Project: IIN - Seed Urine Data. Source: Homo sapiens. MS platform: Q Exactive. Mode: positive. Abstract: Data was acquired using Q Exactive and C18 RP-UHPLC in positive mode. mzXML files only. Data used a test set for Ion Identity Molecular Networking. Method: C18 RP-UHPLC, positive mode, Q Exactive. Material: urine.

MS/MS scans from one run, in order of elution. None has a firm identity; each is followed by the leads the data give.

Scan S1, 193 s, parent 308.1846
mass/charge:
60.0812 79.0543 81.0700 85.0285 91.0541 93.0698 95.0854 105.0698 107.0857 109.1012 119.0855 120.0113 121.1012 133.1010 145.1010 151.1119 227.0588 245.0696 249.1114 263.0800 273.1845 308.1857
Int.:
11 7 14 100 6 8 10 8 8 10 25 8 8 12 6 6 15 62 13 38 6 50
Ion formula probably C15H27NNaO4+. This ion alone may not settle the call. Confidence 0.76.
Peak assignments: 60.0812 C3H10N+; 79.0543 C6H7+; 81.0700 C6H9+; 85.0285 C4H5O2+; 91.0541 C7H7+; 93.0698 C7H9+; 95.0854 C7H11+; 105.0698 C8H9+; 107.0857 C8H11+; 109.1012 C8H13+; 119.0855 C9H11+; 121.1012 C9H13+; 133.1010 C10H13+; 145.1010 C11H13+; 151.1119 C10H15O+; 308.1857 precursor

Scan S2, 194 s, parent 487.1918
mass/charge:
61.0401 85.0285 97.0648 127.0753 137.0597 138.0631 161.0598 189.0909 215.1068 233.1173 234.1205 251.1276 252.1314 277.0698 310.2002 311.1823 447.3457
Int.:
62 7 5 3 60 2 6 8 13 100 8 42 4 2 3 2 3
Small ions: 85.0285 C4H5O2+. Tentative formulas, best first: C21H31N2O11+ (95% of fragment height). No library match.

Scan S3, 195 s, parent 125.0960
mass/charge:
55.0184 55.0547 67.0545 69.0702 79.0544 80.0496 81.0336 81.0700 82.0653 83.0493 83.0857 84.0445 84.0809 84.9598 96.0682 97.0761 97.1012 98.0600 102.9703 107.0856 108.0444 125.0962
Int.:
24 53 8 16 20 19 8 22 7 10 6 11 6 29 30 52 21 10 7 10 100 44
Composition C8H13O+; not identified further.

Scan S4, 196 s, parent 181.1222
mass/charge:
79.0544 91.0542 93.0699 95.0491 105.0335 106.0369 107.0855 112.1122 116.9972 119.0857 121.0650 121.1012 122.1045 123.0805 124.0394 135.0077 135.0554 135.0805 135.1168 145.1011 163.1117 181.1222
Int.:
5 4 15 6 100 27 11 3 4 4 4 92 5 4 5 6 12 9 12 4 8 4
Composition C11H17O2+; not identified further.

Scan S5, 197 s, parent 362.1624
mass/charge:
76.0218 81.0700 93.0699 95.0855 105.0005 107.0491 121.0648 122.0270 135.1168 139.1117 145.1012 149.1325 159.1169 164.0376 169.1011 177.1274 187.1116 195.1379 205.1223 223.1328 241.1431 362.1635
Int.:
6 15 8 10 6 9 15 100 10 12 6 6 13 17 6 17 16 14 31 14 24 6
C16H28NO6S+; most likely C16H27NO6S as [M+H]+. No structure assigned. Class: Carboxylic acids and derivatives. Confidence 0.90.
Peak assignments: 76.0218 C2H6NS+; 81.0700 C6H9+; 93.0699 C7H9+; 95.0855 C7H11+; 105.0005 C3H5O2S+; 107.0491 C7H7O+; 121.0648 C8H9O+; 122.0270 C3H8NO2S+; 135.1168 C10H15+; 139.1117 C9H15O+; 145.1012 C11H13+; 149.1325 C11H17+; 159.1169 C12H15+; 164.0376 C5H10NO3S+; 169.1011 C13H13+; 177.1274 C12H17O+; 187.1116 C13H15O+; 195.1379 C12H19O2+; 205.1223 C13H17O2+; 223.1328 C13H19O3+; 241.1431 C13H21O4+; 362.1635 precursor

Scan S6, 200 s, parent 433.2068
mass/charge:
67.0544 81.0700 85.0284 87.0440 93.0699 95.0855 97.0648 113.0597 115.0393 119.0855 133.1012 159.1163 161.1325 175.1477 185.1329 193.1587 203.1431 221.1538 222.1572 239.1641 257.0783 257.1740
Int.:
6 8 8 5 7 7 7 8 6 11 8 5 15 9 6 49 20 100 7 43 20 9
C20H33O10+; most likely C20H32O10 as [M+H]+. No structure assigned. Confidence 0.80.
Peak assignments: 67.0544 C5H7+; 81.0700 C6H9+; 85.0284 C4H5O2+; 87.0440 C4H7O2+; 93.0699 C7H9+; 95.0855 C7H11+; 97.0648 C6H9O+; 113.0597 C6H9O2+; 115.0393 C5H7O3+; 119.0855 C9H11+; 133.1012 C10H13+; 159.1163 C12H15+; 161.1325 C12H17+; 175.1477 C13H19+; 185.1329 C14H17+; 193.1587 C13H21O+; 203.1431 C14H19O+; 221.1538 C14H21O2+; 239.1641 C14H23O3+; 257.1740 C14H25O4+

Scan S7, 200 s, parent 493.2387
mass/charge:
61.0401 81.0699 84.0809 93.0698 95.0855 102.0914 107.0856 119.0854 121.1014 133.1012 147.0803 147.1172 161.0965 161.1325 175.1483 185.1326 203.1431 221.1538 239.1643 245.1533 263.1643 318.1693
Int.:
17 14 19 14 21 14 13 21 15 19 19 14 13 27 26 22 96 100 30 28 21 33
Tentative formulas, best first: C21H37N2O11+ (100% of fragment height). Under C21H37N2O11+: fragments: 318.1693 C18H24NO4+, 263.1643 C16H23O3+, 245.1533 C16H21O2+, 239.1643 C14H23O3+, 221.1538 C14H21O2+, 203.1431 C14H19O+, 185.1326 C14H17+, 175.1483 C13H19+, 161.1325 C12H17+, 161.0965 C11H13O+, 147.1172 C11H15+, 147.0803 C10H11O+, 133.1012 C10H13+, 121.1014 C9H13+, 119.0854 C9H11+, 107.0856 C8H11+, 102.0914 C5H12NO+, 95.0855 C7H11+, 93.0698 C7H9+, 84.0809 C5H10N+, 81.0699 C6H9+. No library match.

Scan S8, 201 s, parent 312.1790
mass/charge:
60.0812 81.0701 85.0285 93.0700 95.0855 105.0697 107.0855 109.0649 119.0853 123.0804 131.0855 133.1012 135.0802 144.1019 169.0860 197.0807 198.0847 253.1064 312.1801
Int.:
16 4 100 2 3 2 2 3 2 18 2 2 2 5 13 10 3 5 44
C16H26NO5+; most likely C16H25NO5 as [M+H]+. No structure assigned. Confidence 0.73.
Peak assignments: 60.0812 C3H10N+; 81.0701 C6H9+; 85.0285 C4H5O2+; 123.0804 C8H11O+; 144.1019 C7H14NO2+; 169.0860 C9H13O3+; 197.0807 C10H13O4+; 253.1064 C13H17O5+ (loss of C3H9N); 312.1801 precursor

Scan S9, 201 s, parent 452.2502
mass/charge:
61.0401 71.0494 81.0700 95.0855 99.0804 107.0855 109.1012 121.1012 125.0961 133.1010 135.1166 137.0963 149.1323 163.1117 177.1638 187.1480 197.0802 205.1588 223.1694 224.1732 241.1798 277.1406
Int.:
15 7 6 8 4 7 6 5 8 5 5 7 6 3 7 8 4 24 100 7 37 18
C20H38NO10+; most likely C20H34O10 as [M+NH4]+. No structure assigned. Confidence 0.80.
Peak assignments: 71.0494 C4H7O+; 81.0700 C6H9+; 95.0855 C7H11+; 107.0855 C8H11+; 109.1012 C8H13+; 121.1012 C9H13+; 125.0961 C8H13O+; 133.1010 C10H13+; 135.1166 C10H15+; 137.0963 C9H13O+; 149.1323 C11H17+; 177.1638 C13H21+; 187.1480 C14H19+; 197.0802 C10H13O4+; 205.1588 C14H21O+; 223.1694 C14H23O2+; 241.1798 C14H25O3+

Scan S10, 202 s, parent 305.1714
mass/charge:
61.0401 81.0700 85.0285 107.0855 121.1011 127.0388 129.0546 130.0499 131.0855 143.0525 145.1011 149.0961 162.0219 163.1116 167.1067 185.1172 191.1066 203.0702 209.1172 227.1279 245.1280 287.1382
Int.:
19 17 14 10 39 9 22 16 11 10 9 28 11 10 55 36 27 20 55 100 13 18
Ion formula probably C16H26NaO4+. This ion alone may not settle the call. Confidence 0.54.
Peak assignments: 81.0700 C6H9+; 85.0285 C4H5O2+; 107.0855 C8H11+; 121.1011 C9H13+; 127.0388 C6H7O3+; 129.0546 C6H9O3+; 131.0855 C10H11+; 145.1011 C11H13+; 149.0961 C10H13O+; 163.1116 C11H15O+; 167.1067 C10H15O2+; 185.1172 C10H17O3+; 191.1066 C12H15O2+; 209.1172 C12H17O3+ (loss of C4H9NaO); 227.1279 C12H19O4+ (loss of C4H7Na)

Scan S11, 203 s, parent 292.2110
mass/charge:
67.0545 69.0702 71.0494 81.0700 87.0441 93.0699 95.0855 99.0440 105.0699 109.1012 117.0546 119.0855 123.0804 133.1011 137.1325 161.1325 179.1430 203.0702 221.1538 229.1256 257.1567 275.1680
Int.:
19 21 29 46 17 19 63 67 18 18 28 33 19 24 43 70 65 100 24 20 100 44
Composition C14H30NO5+; not identified further. A better scan would help confirm this. Confidence 0.94.
Peak assignments: 67.0545 C5H7+; 69.0702 C5H9+; 71.0494 C4H7O+; 81.0700 C6H9+; 87.0441 C4H7O2+; 93.0699 C7H9+; 95.0855 C7H11+; 99.0440 C5H7O2+; 105.0699 C8H9+; 109.1012 C8H13+; 117.0546 C5H9O3+; 119.0855 C9H11+; 123.0804 C8H11O+; 133.1011 C10H13+; 137.1325 C10H17+; 161.1325 C12H17+; 179.1430 C12H19O+; 221.1538 C14H21O2+ (loss of H9NO3)

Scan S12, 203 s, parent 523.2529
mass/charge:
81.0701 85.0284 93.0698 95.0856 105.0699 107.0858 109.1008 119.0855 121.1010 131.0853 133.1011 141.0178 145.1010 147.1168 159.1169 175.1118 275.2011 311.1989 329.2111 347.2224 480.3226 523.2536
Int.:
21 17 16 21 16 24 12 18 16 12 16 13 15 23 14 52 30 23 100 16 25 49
C27H39O10+; most likely C27H38O10 as [M+H]+. No structure assigned. Class: Steroids and steroid derivatives. Confidence 0.89.
Peak assignments: 81.0701 C6H9+; 85.0284 C4H5O2+; 93.0698 C7H9+; 95.0856 C7H11+; 105.0699 C8H9+; 107.0858 C8H11+; 109.1008 C8H13+; 119.0855 C9H11+; 121.1010 C9H13+; 131.0853 C10H11+; 133.1011 C10H13+; 141.0178 C6H5O4+; 145.1010 C11H13+; 147.1168 C11H15+; 159.1169 C12H15+; 175.1118 C12H15O+; 275.2011 C18H27O2+; 311.1989 C21H27O2+; 329.2111 C21H29O3+; 347.2224 C21H31O4+; 523.2536 precursor

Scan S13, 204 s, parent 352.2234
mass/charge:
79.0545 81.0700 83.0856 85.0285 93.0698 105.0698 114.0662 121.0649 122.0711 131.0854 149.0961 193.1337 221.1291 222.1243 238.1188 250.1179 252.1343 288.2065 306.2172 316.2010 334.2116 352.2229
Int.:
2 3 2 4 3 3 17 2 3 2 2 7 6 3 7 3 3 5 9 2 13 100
Ion formula probably C18H30N3O4+. Confidence 0.76.
Peak assignments: 79.0545 C6H7+; 81.0700 C6H9+; 83.0856 C6H11+; 85.0285 C4H5O2+; 93.0698 C7H9+; 105.0698 C8H9+; 114.0662 C4H8N3O+; 121.0649 C8H9O+; 122.0711 C6H8N3+; 131.0854 C10H11+; 149.0961 C10H13O+; 193.1337 C11H17N2O+; 221.1291 C12H17N2O2+; 222.1243 C11H16N3O2+; 238.1188 C11H16N3O3+; 250.1179 C12H16N3O3+; 252.1343 C12H18N3O3+; 288.2065 C17H26N3O+ (loss of CH2O2 + H2O); 306.2172 C17H28N3O2+ (loss of CH2O2); 316.2010 C18H26N3O2+ (loss of 2 H2O); 334.2116 C18H28N3O3+ (loss of H2O); 352.2229 precursor

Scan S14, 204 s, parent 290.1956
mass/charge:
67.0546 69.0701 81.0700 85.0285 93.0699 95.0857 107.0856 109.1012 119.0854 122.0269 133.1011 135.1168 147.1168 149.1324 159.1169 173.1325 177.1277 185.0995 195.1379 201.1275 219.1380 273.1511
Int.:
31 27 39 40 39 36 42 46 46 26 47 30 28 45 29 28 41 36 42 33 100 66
Ion formula probably C14H28NO5+. A better scan would help confirm this. Confidence 0.75.
Peak assignments: 67.0546 C5H7+; 69.0701 C5H9+; 81.0700 C6H9+; 85.0285 C4H5O2+; 93.0699 C7H9+; 95.0857 C7H11+; 107.0856 C8H11+; 109.1012 C8H13+; 119.0854 C9H11+; 133.1011 C10H13+; 135.1168 C10H15+; 147.1168 C11H15+; 149.1324 C11H17+; 159.1169 C12H15+; 173.1325 C13H17+; 177.1277 C12H17O+; 195.1379 C12H19O2+ (loss of C2H9NO3); 201.1275 C14H17O+ (loss of H11NO4); 219.1380 C14H19O2+ (loss of H9NO3)

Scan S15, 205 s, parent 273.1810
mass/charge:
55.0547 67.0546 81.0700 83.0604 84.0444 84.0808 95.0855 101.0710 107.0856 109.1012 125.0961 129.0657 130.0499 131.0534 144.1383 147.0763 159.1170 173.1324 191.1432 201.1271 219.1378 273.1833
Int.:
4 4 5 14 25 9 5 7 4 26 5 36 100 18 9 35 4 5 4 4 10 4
[M+H]+ of C13H24N2O4, probably N-octanoylglutamine, CCCCCCCC(=O)NC(CCC(N)=O)C(=O)O. Class: Carboxylic acids and derivatives. Confidence 0.71.
Peak assignments: 67.0546 C5H7+; 81.0700 C6H9+; 83.0604 C4H7N2+; 84.0444 C4H6NO+; 84.0808 C5H10N+; 95.0855 C7H11+; 101.0710 C4H9N2O+; 109.1012 C8H13+; 125.0961 C8H13O+; 129.0657 C5H9N2O2+; 130.0499 C5H8NO3+ (piece *C(CCC(N)=O)C(=O)O); 144.1383 C8H18NO+ (piece *NC(=O)CCCCCCC); 147.0763 C5H11N2O3+ (piece *NC(CCC(N)=O)C(=O)O); 273.1833 precursor
Possible structures for C13H24N2O4 [M+H]+ (probability): N-octanoylglutamine, CCCCCCCC(=O)NC(CCC(N)=O)C(=O)O: 0.71; not listed: 0.29

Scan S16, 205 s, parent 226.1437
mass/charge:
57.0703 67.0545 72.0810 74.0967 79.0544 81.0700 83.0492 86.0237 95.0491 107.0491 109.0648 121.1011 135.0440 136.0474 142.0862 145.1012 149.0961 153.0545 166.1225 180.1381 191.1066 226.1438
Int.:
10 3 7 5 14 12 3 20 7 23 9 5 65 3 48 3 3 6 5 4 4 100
Composition C12H20NO3+; not identified further. Confidence 0.99.
Peak assignments: 57.0703 C4H9+; 67.0545 C5H7+; 72.0810 C4H10N+; 74.0967 C4H12N+; 79.0544 C6H7+; 81.0700 C6H9+; 83.0492 C5H7O+; 86.0237 C3H4NO2+; 95.0491 C6H7O+; 107.0491 C7H7O+; 109.0648 C7H9O+; 121.1011 C9H13+; 142.0862 C7H12NO2+ (loss of C5H8O); 145.1012 C11H13+ (loss of CH7NO3); 149.0961 C10H13O+ (loss of C2H7NO2); 153.0545 C8H9O3+ (loss of C4H11N); 166.1225 C10H16NO+ (loss of C2H4O2); 180.1381 C11H18NO+ (loss of CH2O2); 191.1066 C12H15O2+ (loss of H2O + NH3); 226.1438 precursor

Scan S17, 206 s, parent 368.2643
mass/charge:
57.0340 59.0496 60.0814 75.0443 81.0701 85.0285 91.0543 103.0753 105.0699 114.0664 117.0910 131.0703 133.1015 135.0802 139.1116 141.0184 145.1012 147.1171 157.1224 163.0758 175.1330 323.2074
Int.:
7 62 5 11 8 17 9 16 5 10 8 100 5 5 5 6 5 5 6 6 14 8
Tentative formulas, best first: C17H38NO7+ (95% of fragment height). Under C17H38NO7+: assigned ions: 323.2074 C15H31O7+, 175.1330 C9H19O3+, 163.0758 C10H11O2+, 157.1224 C9H17O2+, 147.1171 C11H15+, 145.1012 C11H13+, 141.0184 C6H5O4+, 139.1116 C9H15O+, 135.0802 C9H11O+, 133.1015 C10H13+, 131.0703 C6H11O3+, 117.0910 C6H13O2+, 105.0699 C8H9+, 103.0753 C5H11O2+, 91.0543 C7H7+, 85.0285 C4H5O2+, 81.0701 C6H9+, 75.0443 C3H7O2+, 59.0496 C3H7O+, 57.0340 C3H5O+. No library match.

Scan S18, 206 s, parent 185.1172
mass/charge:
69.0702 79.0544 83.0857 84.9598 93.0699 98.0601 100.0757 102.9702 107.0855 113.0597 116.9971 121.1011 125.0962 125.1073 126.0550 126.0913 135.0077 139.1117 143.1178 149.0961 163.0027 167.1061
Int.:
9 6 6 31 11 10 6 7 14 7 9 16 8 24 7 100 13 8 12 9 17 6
Ion formula probably C10H17O3+. Much of the strong signal is not assigned to this ion.

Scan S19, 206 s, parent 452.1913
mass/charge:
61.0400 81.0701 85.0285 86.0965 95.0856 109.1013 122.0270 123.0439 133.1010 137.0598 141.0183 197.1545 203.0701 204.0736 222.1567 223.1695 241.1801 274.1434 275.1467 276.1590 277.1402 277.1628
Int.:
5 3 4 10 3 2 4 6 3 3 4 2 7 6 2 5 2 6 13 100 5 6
C22H30NO9+; most likely C22H29NO9 as [M+H]+. No structure assigned. Confidence 0.80.
Peak assignments: 86.0965 C5H12N+; 123.0439 C7H7O2+; 141.0183 C6H5O4+; 203.0701 C12H11O3+; 223.1695 C14H23O2+; 274.1434 C16H20NO3+; 276.1590 C16H22NO3+

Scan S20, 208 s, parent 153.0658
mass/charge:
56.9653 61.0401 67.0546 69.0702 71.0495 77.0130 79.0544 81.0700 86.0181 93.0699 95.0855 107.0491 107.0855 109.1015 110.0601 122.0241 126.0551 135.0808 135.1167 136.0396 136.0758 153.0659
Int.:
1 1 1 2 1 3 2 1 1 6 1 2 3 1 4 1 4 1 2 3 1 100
Composition C7H9N2O2+; not identified further. A better scan would help confirm this. Confidence 0.98.
Peak assignments: 67.0546 C5H7+ (loss of C2H2N2O2); 69.0702 C5H9+ (loss of C2N2O2); 71.0495 C4H7O+ (loss of C3H2N2O); 77.0130 C4HN2+ (loss of C3H8O2); 79.0544 C6H7+ (loss of CH2N2O2); 81.0700 C6H9+ (loss of CN2O2); 110.0601 C6H8NO+ (loss of HNCO); 122.0241 C6H4NO2+ (loss of CH5N); 126.0551 C6H8NO2+ (loss of HCN); 136.0396 C7H6NO2+ (loss of NH3); 153.0659 precursor

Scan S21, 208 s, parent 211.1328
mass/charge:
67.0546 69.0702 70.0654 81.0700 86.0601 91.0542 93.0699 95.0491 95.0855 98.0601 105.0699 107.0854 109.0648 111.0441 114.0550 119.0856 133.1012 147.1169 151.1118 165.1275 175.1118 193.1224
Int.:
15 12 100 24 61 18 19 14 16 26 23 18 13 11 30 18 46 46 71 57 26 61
Neutral losses: H2O to 193.1224, CH2O2 to 165.1275, C2H4O2 to 151.1118, CH2O2 + H2O to 147.1169. Small ions: 165.1275 C11H17O+, 151.1118 C10H15O+, 147.1169 C11H15+, 133.1012 C10H13+, 119.0856 C9H11+, 111.0441 C6H7O2+, 109.0648 C7H9O+, 107.0854 C8H11+, 105.0699 C8H9+, 95.0855 C7H11+, 95.0491 C6H7O+, 93.0699 C7H9+, 91.0542 C7H7+, 81.0700 C6H9+, 69.0702 C5H9+, 67.0546 C5H7+. Possible markers: 91.0542 (benzyl or tropylium). No formula scored well. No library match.

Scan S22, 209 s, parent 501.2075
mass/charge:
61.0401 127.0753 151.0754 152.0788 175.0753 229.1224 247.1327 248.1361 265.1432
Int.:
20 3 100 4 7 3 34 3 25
Tentative formulas, best first: C22H33N2O11+ (97% of fragment height). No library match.
